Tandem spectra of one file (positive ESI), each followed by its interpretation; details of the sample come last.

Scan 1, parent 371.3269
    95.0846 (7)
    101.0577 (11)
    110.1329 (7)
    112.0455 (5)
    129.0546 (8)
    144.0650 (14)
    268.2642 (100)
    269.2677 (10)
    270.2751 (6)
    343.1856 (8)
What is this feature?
Candidate ion formulas, none certain: C21H43N2O3+, score 0.14. It comes off at 9.4 min.

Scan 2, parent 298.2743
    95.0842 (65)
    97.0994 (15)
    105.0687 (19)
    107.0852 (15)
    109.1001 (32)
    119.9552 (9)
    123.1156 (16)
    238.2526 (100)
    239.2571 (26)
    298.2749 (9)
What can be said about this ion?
Tentative composition C18H36NO2+. It comes off at 9.4 min.
Peak assignments: 298.2749: C18H36NO2+ (precursor); 238.2526: C16H32N+; 123.1156: C9H15+; 109.1001: C8H13+; 107.0852: C8H11+; 105.0687: C8H9+; 97.0994: C7H13+; 95.0842: C7H11+

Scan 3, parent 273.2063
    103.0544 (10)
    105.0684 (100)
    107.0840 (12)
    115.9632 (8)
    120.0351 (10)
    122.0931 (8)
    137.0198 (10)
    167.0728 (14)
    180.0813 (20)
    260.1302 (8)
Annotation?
Candidate ion formulas, none certain: C15H29O4+, score 0.12. It comes off at 9.8 min.

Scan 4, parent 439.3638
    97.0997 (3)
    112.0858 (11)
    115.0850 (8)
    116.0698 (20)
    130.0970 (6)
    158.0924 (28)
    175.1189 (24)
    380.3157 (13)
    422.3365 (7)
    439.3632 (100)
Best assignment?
Tentatively the lipid FA 18:1 amide of arginine (C24H46N4O3, [M+H]+). It comes off at 10.1 min.
Peak assignments: 439.3632: C24H47N4O3+ (precursor); 422.3365: C24H44N3O3+; 380.3157: C23H42NO3+; 175.1189: C6H15N4O2+; 158.0924: C6H12N3O2+; 130.0970: C5H12N3O+; 116.0698: C5H10NO2+; 115.0850: C5H11N2O+; 112.0858: C5H10N3+; 97.0997: C7H13+

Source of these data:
Sample origin: Photorhabdus or Xenorhabdus
Mass spectrometer: impact
Preparation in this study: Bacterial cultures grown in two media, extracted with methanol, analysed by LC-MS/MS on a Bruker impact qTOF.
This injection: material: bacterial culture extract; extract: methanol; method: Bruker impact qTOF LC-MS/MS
Title: PhotoXeno Thai screen
